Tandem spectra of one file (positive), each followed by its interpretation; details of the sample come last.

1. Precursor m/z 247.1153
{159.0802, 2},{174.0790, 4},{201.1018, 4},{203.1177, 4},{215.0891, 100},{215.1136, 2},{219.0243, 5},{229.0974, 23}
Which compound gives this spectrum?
Neutral losses: CH4O to 215.0891. Formula candidates: C15H19OS+ (39% of fragment height). Retention time: 92 s.

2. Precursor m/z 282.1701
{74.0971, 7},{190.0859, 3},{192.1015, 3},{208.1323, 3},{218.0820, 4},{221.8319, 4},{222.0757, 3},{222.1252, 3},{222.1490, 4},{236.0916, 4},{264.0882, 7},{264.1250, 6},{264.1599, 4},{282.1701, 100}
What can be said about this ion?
The ion is C15H24NO4+. Retention time: 93 s.

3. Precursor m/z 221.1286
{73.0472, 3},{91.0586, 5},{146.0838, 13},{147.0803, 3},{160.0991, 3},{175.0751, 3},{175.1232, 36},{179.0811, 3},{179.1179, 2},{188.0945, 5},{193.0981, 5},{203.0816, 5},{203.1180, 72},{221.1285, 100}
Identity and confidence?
Ion C12H17N2O2+, likely [M+H]+ of C12H16N2O2; structure open. Retention time: 93 s.
Peak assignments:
146.0838 C9H10N2+•
175.1232 C11H15N2+ (CH2O2 lost)
179.0811 C9H11N2O2+ (C3H6 lost)
193.0981 C10H13N2O2+ (C2H4 lost)
203.1180 C12H15N2O+ (H2O lost)
221.1285 C12H17N2O2+ (precursor)

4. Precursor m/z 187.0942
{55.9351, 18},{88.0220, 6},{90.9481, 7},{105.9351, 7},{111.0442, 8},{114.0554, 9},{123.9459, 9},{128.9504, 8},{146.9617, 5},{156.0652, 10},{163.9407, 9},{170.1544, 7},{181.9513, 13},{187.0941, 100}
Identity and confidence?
The ion is C7H16NaO4+. Another ion of the same compound would help confirm this. Retention time: 93 s.

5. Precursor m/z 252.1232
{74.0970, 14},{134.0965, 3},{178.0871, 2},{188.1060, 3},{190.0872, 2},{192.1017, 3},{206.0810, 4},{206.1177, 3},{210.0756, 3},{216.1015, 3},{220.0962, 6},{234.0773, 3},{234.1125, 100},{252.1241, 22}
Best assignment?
Ion C13H18NO4+, likely [M+H]+ of C13H17NO4; structure open. Retention time: 94 s.
Peak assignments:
74.0970 C4H12N+ (C9H6O4 lost)
234.1125 C13H16NO3+ (H2O lost)
252.1241 C13H18NO4+ (precursor)

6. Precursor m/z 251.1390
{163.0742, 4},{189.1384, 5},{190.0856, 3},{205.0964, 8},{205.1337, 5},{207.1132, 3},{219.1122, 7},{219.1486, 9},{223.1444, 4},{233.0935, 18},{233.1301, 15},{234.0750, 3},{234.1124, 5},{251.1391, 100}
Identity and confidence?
The ion is C13H19N2O3+. Retention time: 94 s.

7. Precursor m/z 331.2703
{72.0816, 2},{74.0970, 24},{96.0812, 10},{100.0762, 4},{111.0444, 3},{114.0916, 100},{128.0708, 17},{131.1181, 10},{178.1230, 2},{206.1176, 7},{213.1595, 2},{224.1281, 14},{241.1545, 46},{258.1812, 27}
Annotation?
Ion formula probably C16H35N4O3+. Another ion of the same compound would help confirm this. Retention time: 95 s.
Peak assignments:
74.0970 C4H12N+
96.0812 C6H10N+
100.0762 C5H10NO+
114.0916 C6H12NO+
128.0708 C6H10NO2+
131.1181 C6H15N2O+
258.1812 C12H24N3O3+ (C4H11N lost)

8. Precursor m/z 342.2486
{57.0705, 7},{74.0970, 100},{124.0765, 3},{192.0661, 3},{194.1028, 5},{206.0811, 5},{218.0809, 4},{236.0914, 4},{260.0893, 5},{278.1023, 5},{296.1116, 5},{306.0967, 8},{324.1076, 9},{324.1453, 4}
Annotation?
By mass alone: 74.0970 C4H12N+, 57.0705 C4H9+. Retention time: 96 s.

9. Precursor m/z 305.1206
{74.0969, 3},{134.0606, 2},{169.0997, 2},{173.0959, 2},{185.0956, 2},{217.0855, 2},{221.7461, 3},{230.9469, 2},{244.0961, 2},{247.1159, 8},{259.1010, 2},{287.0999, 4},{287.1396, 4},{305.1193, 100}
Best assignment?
By mass alone: 74.0969 C4H12N+. Retention time: 96 s.

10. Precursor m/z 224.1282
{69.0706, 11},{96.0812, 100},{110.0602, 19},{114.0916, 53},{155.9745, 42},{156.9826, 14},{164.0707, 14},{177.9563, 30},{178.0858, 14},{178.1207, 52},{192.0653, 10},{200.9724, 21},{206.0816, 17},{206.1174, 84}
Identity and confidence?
Neutral losses: H2O to 206.1174, C2H6O to 178.0858. Formula candidates: C12H18NO3+ (38% of fragment height). The first would be C12H17NO3 as [M+H]+. Assuming C12H18NO3+: fragment formulas: 206.1174 C12H16NO2+, 178.0858 C10H12NO2+, 164.0707 C9H10NO2+, 114.0916 C6H12NO+, 110.0602 C6H8NO+, 96.0812 C6H10N+, 69.0706 C5H9+. Retention time: 96 s.

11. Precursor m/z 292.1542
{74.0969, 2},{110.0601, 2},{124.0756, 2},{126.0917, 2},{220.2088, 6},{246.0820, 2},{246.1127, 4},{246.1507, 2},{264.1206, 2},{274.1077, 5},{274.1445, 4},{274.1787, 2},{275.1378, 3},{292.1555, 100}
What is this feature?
Ion formula probably C16H22NO4+. Retention time: 98 s.
Peak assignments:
74.0969 C4H12N+
110.0601 C6H8NO+ (C10H14O3 lost)
124.0756 C7H10NO+ (C9H12O3 lost)
126.0917 C7H12NO+ (C9H10O3 lost)
246.1127 C14H16NO3+ (C2H6O lost)
274.1445 C16H20NO3+ (H2O lost)
292.1555 C16H22NO4+ (precursor)

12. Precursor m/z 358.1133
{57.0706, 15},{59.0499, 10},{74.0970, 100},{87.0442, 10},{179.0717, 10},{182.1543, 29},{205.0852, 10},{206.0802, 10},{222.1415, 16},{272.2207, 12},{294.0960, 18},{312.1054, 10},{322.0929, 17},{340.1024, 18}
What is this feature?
Ion formula probably C15H20NO9+. A better scan would help confirm this. Retention time: 99 s.
Peak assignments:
57.0706 C4H9+
59.0499 C3H7O+
74.0970 C4H12N+
87.0442 C4H7O2+
322.0929 C15H16NO7+ (2 H2O lost)

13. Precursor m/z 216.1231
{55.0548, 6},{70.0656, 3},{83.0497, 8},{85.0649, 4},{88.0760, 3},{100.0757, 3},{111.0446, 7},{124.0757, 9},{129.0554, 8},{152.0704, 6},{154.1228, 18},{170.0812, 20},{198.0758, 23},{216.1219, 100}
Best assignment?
Neutral losses: C2H6O to 170.0812, C6H10O4 to 70.0656. By mass alone: 170.0812 C8H12NO3+, 154.1228 C9H16NO+, 129.0554 C6H9O3+, 124.0757 C7H10NO+, 111.0446 C6H7O2+, 100.0757 C5H10NO+, 88.0760 C4H10NO+, 85.0649 C5H9O+, 83.0497 C5H7O+, 70.0656 C4H8N+, 55.0548 C4H7+. Retention time: 99 s.

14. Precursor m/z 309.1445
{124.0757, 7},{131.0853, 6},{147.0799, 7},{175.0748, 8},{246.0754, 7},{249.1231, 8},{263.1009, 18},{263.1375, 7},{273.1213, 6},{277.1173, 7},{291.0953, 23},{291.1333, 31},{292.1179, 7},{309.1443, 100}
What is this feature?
Ion C15H21N2O5+, likely [M+H]+ of C15H20N2O5; structure open. Retention time: 99 s.

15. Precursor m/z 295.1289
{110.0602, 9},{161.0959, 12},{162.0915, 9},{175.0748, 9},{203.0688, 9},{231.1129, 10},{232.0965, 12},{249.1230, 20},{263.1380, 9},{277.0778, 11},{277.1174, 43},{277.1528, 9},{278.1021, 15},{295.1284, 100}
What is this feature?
The ion is C14H19N2O5+. Retention time: 100 s.
Peak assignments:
110.0602 C6H8NO+ (C8H11NO4 lost)
161.0959 C11H13O+ (C3H6N2O4 lost)
162.0915 C10H12NO+ (C4H7NO4 lost)
175.0748 C11H11O2+ (C3H8N2O3 lost)
231.1129 C13H15N2O2+ (CH2O2 + H2O lost)
232.0965 C13H14NO3+ (CH5NO2 lost)
278.1021 C14H16NO5+ (NH3 lost)
295.1284 C14H19N2O5+ (precursor)

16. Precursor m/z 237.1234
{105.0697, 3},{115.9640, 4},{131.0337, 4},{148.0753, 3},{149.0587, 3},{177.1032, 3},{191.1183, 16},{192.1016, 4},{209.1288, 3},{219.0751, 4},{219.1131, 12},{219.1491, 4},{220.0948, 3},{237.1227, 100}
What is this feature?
Ion C12H17N2O3+, likely [M+H]+ of C12H16N2O3; structure open. Retention time: 100 s.
Peak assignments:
105.0697 C8H9+ (C4H8N2O3 lost)
148.0753 C9H10NO+ (C3H7NO2 lost)
177.1032 C10H13N2O+ (C2H4O2 lost)
191.1183 C11H15N2O+ (CH2O2 lost)
192.1016 C11H14NO2+ (CH3NO lost)
209.1288 C11H17N2O2+ (CO lost)
219.1131 C12H15N2O2+ (H2O lost)
237.1227 C12H17N2O3+ (precursor)
Structure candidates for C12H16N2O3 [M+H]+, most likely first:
Cyclobarbital, CCC1(C2=CCCCC2)C(=O)NC(=O)NC1=O, p=0.31
other, p=0.69

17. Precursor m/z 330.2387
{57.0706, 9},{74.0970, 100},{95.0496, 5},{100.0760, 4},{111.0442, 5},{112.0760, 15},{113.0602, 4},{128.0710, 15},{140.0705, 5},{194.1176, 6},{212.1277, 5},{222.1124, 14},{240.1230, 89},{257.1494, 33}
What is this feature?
The ion is C16H32N3O4+. A better scan would help confirm this. Retention time: 100 s.
Peak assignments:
57.0706 C4H9+
74.0970 C4H12N+
95.0496 C6H7O+
100.0760 C5H10NO+
111.0442 C6H7O2+
112.0760 C6H10NO+
113.0602 C6H9O2+
128.0710 C6H10NO2+
140.0705 C7H10NO2+ (C9H22N2O2 lost)
212.1277 C11H18NO3+ (C5H14N2O lost)
257.1494 C12H21N2O4+ (C4H11N lost)

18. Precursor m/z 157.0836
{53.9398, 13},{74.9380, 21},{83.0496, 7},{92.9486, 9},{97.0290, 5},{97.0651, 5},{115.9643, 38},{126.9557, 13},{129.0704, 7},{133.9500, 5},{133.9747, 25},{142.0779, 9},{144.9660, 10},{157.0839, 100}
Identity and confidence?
By mass alone: 97.0290 C5H5O2+, 83.0496 C5H7O+. Retention time: 100 s.

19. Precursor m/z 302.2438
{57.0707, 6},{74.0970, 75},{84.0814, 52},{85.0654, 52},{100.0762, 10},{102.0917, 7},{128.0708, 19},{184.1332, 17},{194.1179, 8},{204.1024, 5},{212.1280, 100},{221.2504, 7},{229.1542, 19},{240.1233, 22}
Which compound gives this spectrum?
Ion formula probably C15H32N3O3+. Another ion of the same compound would help confirm this. Retention time: 101 s.
Peak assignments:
57.0707 C4H9+
74.0970 C4H12N+
84.0814 C5H10N+
85.0654 C5H9O+
100.0762 C5H10NO+
102.0917 C5H12NO+
128.0708 C6H10NO2+ (C9H22N2O lost)
184.1332 C10H18NO2+ (C5H14N2O lost)

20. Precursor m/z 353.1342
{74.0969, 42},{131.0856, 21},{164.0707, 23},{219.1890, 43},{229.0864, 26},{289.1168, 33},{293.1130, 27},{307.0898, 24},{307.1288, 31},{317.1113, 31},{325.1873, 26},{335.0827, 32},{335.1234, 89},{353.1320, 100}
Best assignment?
Neutral losses: H2O to 335.1234, CH2O2 to 307.1288, C2H4O2 to 293.1130. By mass alone: 131.0856 C10H11+, 74.0969 C4H12N+. Retention time: 101 s.

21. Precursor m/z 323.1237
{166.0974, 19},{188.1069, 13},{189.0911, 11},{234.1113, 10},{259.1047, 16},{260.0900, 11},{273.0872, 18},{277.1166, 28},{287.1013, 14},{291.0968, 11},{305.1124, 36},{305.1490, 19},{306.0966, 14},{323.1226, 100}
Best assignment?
By mass alone: 166.0974 C8H12N3O+. Retention time: 102 s.

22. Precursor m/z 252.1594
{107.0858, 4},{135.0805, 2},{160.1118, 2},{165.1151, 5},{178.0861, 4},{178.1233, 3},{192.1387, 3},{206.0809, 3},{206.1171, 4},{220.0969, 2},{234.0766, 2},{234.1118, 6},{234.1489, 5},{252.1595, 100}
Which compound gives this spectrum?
The ion is C14H22NO3+. Retention time: 102 s.
Peak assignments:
107.0858 C8H11+ (C6H11NO3 lost)
135.0805 C9H11O+ (C5H11NO2 lost)
160.1118 C11H14N+ (C3H8O3 lost)
165.1151 C10H15NO+•
178.0861 C10H12NO2+ (C4H10O lost)
178.1233 C11H16NO+ (C3H6O2 lost)
192.1387 C12H18NO+ (C2H4O2 lost)
206.1171 C12H16NO2+ (C2H6O lost)
234.1489 C14H20NO2+ (H2O lost)
252.1595 C14H22NO3+ (precursor)

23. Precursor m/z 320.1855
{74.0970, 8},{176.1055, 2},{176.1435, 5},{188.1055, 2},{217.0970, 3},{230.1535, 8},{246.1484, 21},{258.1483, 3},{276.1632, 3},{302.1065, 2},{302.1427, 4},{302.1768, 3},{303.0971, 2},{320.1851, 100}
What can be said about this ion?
The ion is C18H26NO4+. Retention time: 102 s.

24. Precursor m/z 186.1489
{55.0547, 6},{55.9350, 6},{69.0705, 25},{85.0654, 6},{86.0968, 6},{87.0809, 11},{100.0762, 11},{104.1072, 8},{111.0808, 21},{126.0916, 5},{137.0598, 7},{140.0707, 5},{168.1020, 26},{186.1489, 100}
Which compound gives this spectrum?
The ion is C10H20NO2+. May be an in-source fragment. Retention time: 103 s.
Peak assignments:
55.0547 C4H7+ (C6H13NO2 lost)
69.0705 C5H9+ (C5H11NO2 lost)
85.0654 C5H9O+ (C5H11NO lost)
86.0968 C5H12N+ (C5H8O2 lost)
87.0809 C5H11O+ (C5H9NO lost)
100.0762 C5H10NO+ (C5H10O lost)
104.1072 C5H14NO+ (C5H6O lost)
111.0808 C7H11O+ (C3H9NO lost)
126.0916 C7H12NO+ (C3H8O lost)
186.1489 C10H20NO2+ (precursor)

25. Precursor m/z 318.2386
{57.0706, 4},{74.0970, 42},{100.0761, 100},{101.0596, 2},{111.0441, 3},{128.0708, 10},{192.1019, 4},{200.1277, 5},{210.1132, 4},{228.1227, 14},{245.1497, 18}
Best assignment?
Ion C15H32N3O4+, likely [M+NH4]+ of C15H28N2O4; structure open. A better scan would help confirm this. Retention time: 104 s.
Peak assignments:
74.0970 C4H12N+
100.0761 C5H10NO+
128.0708 C6H10NO2+ (C9H22N2O2 lost)
200.1277 C10H18NO3+ (C5H14N2O lost)
245.1497 C11H21N2O4+ (C4H11N lost)

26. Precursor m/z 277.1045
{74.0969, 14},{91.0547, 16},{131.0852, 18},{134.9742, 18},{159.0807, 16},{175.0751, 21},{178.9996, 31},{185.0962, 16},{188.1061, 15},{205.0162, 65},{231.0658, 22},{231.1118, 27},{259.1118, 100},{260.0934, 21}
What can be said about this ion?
The ion is C10H22KO6+. Another ion of the same compound would help confirm this. Retention time: 104 s.

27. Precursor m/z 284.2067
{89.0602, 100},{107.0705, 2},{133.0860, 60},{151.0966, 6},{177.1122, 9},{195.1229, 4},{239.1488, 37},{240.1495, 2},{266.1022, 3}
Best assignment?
Tentatively 3,6,9,12,15-Pentaoxaheptadecan-1-ol, CCOCCOCCOCCOCCOCCO (C12H26O6, [M+NH4]+). Retention time: 106 s.
Peak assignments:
89.0602 C4H9O2+ (C8H21NO4 lost)
133.0860 C6H13O3+ (C6H17NO3 lost)
151.0966 C6H15O4+ (C6H15NO2 lost)
239.1488 C10H23O6+ (C2H7N lost)
Structure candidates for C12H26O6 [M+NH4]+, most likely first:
3,6,9,12,15-Pentaoxaheptadecan-1-ol, CCOCCOCCOCCOCCOCCO, p=0.54
other, p=0.46

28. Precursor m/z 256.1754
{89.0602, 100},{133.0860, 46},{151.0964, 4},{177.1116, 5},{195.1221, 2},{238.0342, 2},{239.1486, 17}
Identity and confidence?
[M+NH4]+ of C10H22O6, probably pentaethylene glycol, OCCOCCOCCOCCOCCO. Retention time: 106 s.
Peak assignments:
89.0602 C4H9O2+ from *CCOCCO
133.0860 C6H13O3+ from *CCOCCOCCO
239.1486 C10H23O6+ (NH3 lost)
Structure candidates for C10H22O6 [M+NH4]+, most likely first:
pentaethylene glycol, OCCOCCOCCOCCOCCO, p=0.90
other, p=0.10

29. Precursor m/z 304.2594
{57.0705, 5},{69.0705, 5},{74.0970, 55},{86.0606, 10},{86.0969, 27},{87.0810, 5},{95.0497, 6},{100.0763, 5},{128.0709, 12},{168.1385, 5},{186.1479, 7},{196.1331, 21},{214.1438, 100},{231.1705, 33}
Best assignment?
Ion formula probably C15H34N3O3+. A better scan would help confirm this. Retention time: 106 s.
Peak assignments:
57.0705 C4H9+
69.0705 C5H9+
74.0970 C4H12N+
86.0606 C4H8NO+
86.0969 C5H12N+
87.0810 C5H11O+
95.0497 C6H7O+
100.0763 C5H10NO+
128.0709 C6H10NO2+ (C9H24N2O lost)
231.1705 C11H23N2O3+ (C4H11N lost)

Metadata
Source given for the study: environmental samples
Mass spectrometer: Q Exactive
Method: LC-MS/MS positive mode, Q Exactive
Material: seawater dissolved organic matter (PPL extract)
Setting: shipboard incubation experiment
Project: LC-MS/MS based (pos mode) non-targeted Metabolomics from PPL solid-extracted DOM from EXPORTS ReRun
Keywords: dom, EXPORTS, Marine Metabolomics
